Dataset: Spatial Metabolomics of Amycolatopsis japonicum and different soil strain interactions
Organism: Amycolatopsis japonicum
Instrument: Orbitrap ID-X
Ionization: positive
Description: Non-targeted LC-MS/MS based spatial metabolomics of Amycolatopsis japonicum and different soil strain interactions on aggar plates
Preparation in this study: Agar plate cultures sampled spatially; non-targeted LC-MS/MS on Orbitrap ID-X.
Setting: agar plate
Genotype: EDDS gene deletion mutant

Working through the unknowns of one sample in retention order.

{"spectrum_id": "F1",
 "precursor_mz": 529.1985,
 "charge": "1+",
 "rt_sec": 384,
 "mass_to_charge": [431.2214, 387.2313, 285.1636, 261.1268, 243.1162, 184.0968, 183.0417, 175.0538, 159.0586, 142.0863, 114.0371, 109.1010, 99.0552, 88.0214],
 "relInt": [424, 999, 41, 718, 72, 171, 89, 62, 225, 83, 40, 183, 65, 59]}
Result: Ranked ion formulas (unconfirmed): C20H38N2O10PS+ 0.63. Assuming C20H38N2O10PS+: fragment formulas: 431.2214 C20H35N2O6S+, 387.2313 C19H35N2O4S+, 285.1636 C14H25N2O2S+, 184.0968 C9H14NO3+, 183.0417 C5H12O5P+, 159.0586 C6H11N2OS+, 142.0863 C7H12NO2+, 114.0371 C5H8NS+, 109.1010 C8H13+, 99.0552 C4H7N2O+, 88.0214 C3H6NS+. Precursor loses H3PO4 to 431.2214.

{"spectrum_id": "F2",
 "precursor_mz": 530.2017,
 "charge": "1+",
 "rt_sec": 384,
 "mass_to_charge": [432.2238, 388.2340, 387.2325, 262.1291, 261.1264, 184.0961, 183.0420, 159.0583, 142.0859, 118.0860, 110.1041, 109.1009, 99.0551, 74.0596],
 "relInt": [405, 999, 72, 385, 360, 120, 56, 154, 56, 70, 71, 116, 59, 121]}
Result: Precursor loses H3PO4 to 432.2238. By mass alone: 142.0859 C7H12NO2+, 118.0860 C5H12NO2+, 109.1009 C8H13+, 99.0551 C4H7N2O+, 74.0596 C3H8NO+.

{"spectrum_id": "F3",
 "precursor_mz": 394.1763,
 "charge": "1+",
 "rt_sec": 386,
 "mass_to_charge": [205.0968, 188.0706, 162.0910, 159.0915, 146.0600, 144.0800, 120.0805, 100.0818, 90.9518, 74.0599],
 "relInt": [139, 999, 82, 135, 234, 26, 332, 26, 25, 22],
 "ann": ["C11H13N2O2+", "C11H10NO2+", "C10H12NO+", "C10H11N2+", "C9H8NO+", "", "C8H10N+", "", "", ""]}
Result: [M+H]+ of C22H23N3O4; a weak lead is CC(=O)NC(Cc1ccccc1)C(=O)NC(Cc1c[nH]c2ccccc12)C(=O)O or something close to it. Class: Carboxylic acids and derivatives. Confidence 0.66.
Structure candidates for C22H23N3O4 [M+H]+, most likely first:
  CC(=O)NC(Cc1ccccc1)C(=O)NC(Cc1c[nH]c2ccccc12)C(=O)O 66%
  other 34%

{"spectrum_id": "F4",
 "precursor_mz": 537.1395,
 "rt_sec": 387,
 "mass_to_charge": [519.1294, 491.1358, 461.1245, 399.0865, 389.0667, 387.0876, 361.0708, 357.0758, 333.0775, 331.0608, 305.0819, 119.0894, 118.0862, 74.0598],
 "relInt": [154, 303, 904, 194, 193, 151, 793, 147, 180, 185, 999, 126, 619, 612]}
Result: Tentative composition C28H25O11+.

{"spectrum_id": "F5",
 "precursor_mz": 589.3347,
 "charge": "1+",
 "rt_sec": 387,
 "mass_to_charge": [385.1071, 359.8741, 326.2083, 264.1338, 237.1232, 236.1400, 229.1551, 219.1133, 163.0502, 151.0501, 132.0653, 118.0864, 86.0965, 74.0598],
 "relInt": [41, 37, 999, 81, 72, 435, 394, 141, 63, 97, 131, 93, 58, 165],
 "ann": ["", "", "C16H28N3O4+", "C13H18N3O3+", "C12H17N2O3+", "C12H18N3O2+", "C11H21N2O3+", "C12H15N2O2+", "C8H7N2O2+", "C7H7N2O2+", "C5H10NO3+", "C5H12NO2+", "C5H12N+", "C3H8NO+"]}
Result: C29H45N6O7+; most likely C29H44N6O7 as [M+H]+. No structure assigned. Confidence 0.82.

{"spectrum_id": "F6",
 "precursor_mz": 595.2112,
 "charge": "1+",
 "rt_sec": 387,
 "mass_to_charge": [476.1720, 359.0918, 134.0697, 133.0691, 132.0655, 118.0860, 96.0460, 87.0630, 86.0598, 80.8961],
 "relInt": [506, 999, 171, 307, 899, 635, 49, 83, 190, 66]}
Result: By mass alone: 132.0655 C5H10NO3+, 118.0860 C5H12NO2+, 86.0598 C4H8NO+.

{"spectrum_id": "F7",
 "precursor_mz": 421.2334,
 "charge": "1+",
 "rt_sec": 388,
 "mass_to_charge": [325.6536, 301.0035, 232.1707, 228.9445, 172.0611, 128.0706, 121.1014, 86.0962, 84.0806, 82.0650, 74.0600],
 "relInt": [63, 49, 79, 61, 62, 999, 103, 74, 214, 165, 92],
 "ann": ["", "", "", "", "C7H10NO4+", "C6H10NO2+", "C9H13+", "C5H12N+", "C5H10N+", "C5H8N+", "C3H8NO+"]}
Result: C22H33N2O6+; most likely C22H32N2O6 as [M+H]+. No structure assigned. Confidence 0.73.
Structure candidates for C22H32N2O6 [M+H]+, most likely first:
  CCOC(=O)N(C(Cc1ccccc1)C(=O)O)C1CCCCN1C(=O)OC(C)(C)C 11%
  other 89%

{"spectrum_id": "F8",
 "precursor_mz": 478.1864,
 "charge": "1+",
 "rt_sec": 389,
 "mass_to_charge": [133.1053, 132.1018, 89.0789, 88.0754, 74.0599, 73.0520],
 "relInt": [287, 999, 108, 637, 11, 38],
 "ann": ["", "C6H14NO2+", "", "C4H10NO+", "", ""]}
Result: Tentative composition C27H28NO7+. Class: Angucyclines. Confidence 0.57.
Structure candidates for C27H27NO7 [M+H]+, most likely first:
  Mayamycin, CNC1CC(c2c(O)c3c(c4c(O)cc(C)cc24)C(=O)c2cccc(O)c2C3=O)OC(C)C1CO 26%
  Cc1cc2cc(O)c3c(c2c(O)c1C1CC(N(C)C)C(O)C(C)O1)C(=O)c1cccc(O)c1C3=O 7%
  other 67%
